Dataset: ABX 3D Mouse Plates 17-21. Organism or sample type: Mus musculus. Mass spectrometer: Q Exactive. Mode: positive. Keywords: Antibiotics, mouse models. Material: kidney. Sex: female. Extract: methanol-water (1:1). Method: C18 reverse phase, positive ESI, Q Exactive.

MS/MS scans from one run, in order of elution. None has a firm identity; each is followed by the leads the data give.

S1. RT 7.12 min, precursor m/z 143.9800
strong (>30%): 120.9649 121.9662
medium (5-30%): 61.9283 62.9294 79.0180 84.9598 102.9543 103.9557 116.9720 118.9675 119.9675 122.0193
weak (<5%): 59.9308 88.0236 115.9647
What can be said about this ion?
Likely inorganic or metal-containing ion. Confidence 0.80.

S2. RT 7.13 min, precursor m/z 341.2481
strong (>30%): 57.0704 [C4H9+] 71.0858 [C5H11+] 81.0702 [C6H9+] 83.0857 [C6H11+] 85.1013 [C6H13+] 95.0854 [C7H11+] 341.2491 [C23H33O2+ (precursor)]
medium (5-30%): 55.0548 [C4H7+] 57.0340 [C3H5O+] 67.0547 [C5H7+] 69.0701 [C5H9+] 79.0544 [C6H7+] 85.0761 86.0601 91.0541 [C7H7+] 97.1011 [C7H13+] 103.0864 105.0700 [C8H9+] 107.0857 [C8H11+] 109.1012 [C8H13+] 117.0696 [C9H9+] 123.1165 [C9H15+] 129.0696 [C10H9+] 131.0856 [C10H11+] 133.1009 [C10H13+] 143.0856 [C11H11+] 145.1015 [C11H13+] 157.1012 [C12H13+] 159.1167 [C12H15+] 171.1171 [C13H15+] 185.1324 [C14H17+] 225.1635 [C17H21+] 267.2113 [C20H27+ loss of C3H6O2] 285.2785 291.2095 309.2221 [C22H29O+ loss of CH4O]
What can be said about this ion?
Tentative composition C23H33O2+. Confidence 0.57.

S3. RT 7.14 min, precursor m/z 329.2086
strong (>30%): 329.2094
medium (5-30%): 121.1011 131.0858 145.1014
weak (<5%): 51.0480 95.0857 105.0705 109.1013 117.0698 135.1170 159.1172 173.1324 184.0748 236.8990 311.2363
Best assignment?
Low-mass fragments fit 173.1324 C13H17+, 159.1172 C12H15+, 145.1014 C11H13+, 135.1170 C10H15+, 131.0858 C10H11+, 121.1011 C9H13+, 117.0698 C9H9+, 109.1013 C8H13+, 105.0705 C8H9+, 95.0857 C7H11+. Candidate ion formulas, none certain: C19H30NaO3+ 0.10. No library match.

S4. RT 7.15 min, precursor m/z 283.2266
strong (>30%): 67.0546 [C5H7+] 81.0701 [C6H9+] 85.1013 [C6H13+] 93.0700 [C7H9+] 95.0856 [C7H11+] 97.1013 [C7H13+] 107.0857 [C8H11+] 109.1013 [C8H13+] 113.0961 [C7H13O+] 121.1012 [C9H13+] 125.0960 [C8H13O+] 155.1066 [C9H15O2+] 231.9004 251.2001 [C16H27O2+ loss of CH4O]
medium (5-30%): 55.0184 [C3H3O+] 55.0548 [C4H7+] 57.0704 [C4H9+] 69.0702 [C5H9+] 79.0545 [C6H7+] 83.0855 [C6H11+] 119.0859 [C9H11+] 123.0804 [C8H11O+] 123.1168 [C9H15+] 135.1167 [C10H15+] 139.1117 [C9H15O+] 149.1324 [C11H17+] 153.1277 [C10H17O+] 205.1955 [C15H25+ loss of C2H6O3] 208.8842 215.1802 [C16H23+ loss of CH8O3] 218.8688 223.2065 [C15H27O+ loss of C2H4O2] 233.1900 [C16H25O+ loss of CH6O2] 236.8786 241.8841 259.8951
Identity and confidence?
Tentatively the lipid FA 16:2;O methyl ester (C17H30O3, [M+H]+). Confidence 0.60.

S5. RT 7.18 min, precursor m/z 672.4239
strong (>30%): 86.0967 [C5H12N+] 184.0734
medium (5-30%): 146.9821 [C2H5NaO4P+] 489.3571 [C30H49O5+]
weak (<5%): 490.3584 634.5101
Annotation?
Tentative composition C33H64NNaO9P+. Confidence 0.63.

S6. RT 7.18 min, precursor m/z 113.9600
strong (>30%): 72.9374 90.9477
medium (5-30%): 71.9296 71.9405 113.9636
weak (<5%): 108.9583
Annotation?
Likely inorganic or metal-containing ion. Confidence 0.80.

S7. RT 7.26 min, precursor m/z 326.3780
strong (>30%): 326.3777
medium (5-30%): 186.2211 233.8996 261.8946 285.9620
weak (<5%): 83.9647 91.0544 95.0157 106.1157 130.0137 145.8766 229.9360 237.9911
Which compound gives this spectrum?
Tentative composition C22H48N+. This scan alone may not settle the call.

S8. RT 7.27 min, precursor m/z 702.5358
strong (>30%): 89.0597 [C4H9O2+] 133.0858 [C6H13O3+]
medium (5-30%): 177.1118 [C8H17O4+] 184.0733 [C9H12O4+•]
What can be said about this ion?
Ion C35H76NO12+, likely [M+NH4]+ of C35H72O12; structure open. Confidence 0.84.
Structure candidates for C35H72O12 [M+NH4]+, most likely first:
  CCCCCCCCCCCCCOCCOCCOCCOCCOCCOCCOCCOCCOCCOCCOCCO, p=46%
  CC(C)CCCCCCCCCCOCCOCCOCCOCCOCCOCCOCCOCCOCCOCCOCCO, p=4%
  something else, p=50%

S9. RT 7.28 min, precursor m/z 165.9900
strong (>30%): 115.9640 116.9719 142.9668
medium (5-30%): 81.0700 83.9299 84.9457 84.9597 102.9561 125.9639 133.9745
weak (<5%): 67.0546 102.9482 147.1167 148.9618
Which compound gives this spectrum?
Likely inorganic or metal-containing ion. Confidence 0.80.

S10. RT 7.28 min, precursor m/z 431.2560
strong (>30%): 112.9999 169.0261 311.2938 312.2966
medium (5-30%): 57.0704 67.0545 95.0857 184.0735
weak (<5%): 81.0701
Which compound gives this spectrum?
Low-mass fragments fit 95.0857 C7H11+, 67.0545 C5H7+, 57.0704 C4H9+. Candidate ion formulas, none certain: C22H40O6P+ 0.39. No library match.

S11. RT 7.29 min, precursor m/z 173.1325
strong (>30%): 118.9675 131.0854 [C10H11+ loss of C3H6] 173.1324 [C13H17+ (precursor)]
medium (5-30%): 91.0540 [C7H7+ loss of C6H10] 105.0697 [C8H9+ loss of C5H8] 117.0696 [C9H9+ loss of C4H8] 117.9695 145.1010 [C11H13+ loss of C2H4] 148.9766 149.9404 149.9594 150.9568
weak (<5%): 90.9032 119.0856 [C9H11+ loss of C4H6] 131.9295 141.9832 149.9789 150.0139
Identity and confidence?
Ion formula C13H17+; adduct and structure open. This scan alone may not settle the call. Confidence 0.96.

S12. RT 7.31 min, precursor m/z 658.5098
strong (>30%): 89.0597 [C4H9O2+] 133.0858 [C6H13O3+]
medium (5-30%): 87.0441 [C4H7O2+] 177.1121 [C8H17O4+] 184.0736 [C9H12O4+•]
weak (<5%): 459.2823
What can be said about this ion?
Ion C33H72NO11+, likely [M+NH4]+ of C33H68O11; structure open. Confidence 0.78.
Structure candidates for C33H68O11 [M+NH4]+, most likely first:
  C13-Alcohol-10-ethoxylate, CCCCCCCCCCCCCOCCOCCOCCOCCOCCOCCOCCOCCOCCOCCO, p=23%
  CCCCCCCCCCCC(C)OCCOCCOCCOCCOCCOCCOCCOCCOCCOCCO, p=20%
  CC(C)CCCCCCCCCCOCCOCCOCCOCCOCCOCCOCCOCCOCCOCCO, p=5%
  something else, p=52%

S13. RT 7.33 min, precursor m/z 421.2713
strong (>30%): 155.0104 [C3H8O5P+]
medium (5-30%): 57.0704 [C4H9+] 67.0546 [C5H7+] 71.0860 [C5H11+] 81.0701 [C6H9+] 83.0856 [C6H11+] 85.1015 [C6H13+] 95.0855 [C7H11+] 97.1010 [C7H13+] 98.9840 [H4O4P+] 109.1010 [C8H13+] 136.0757 184.0737
weak (<5%): 123.1166 [C9H15+]
What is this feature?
Tentative composition C21H42O6P+. Class: Glycerophospholipids. Confidence 0.74.
Structure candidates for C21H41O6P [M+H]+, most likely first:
  CPA(18:0/0:0), CCCCCCCCCCCCCCCCCC(=O)OCC1COP(=O)(O)O1, p=41%
  something else, p=59%

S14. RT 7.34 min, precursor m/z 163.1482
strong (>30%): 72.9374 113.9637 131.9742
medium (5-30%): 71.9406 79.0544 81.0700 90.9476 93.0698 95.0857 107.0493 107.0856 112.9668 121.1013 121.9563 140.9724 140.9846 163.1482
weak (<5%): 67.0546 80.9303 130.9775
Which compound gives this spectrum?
Ion formula C12H19+; adduct and structure open. This scan alone may not settle the call. Some main peaks are unassigned, so the spectrum may be mixed.

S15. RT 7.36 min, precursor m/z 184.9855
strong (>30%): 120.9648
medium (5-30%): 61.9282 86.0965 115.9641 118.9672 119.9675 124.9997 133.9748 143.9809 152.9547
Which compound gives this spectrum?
Likely inorganic or metal-containing ion. Confidence 0.80.
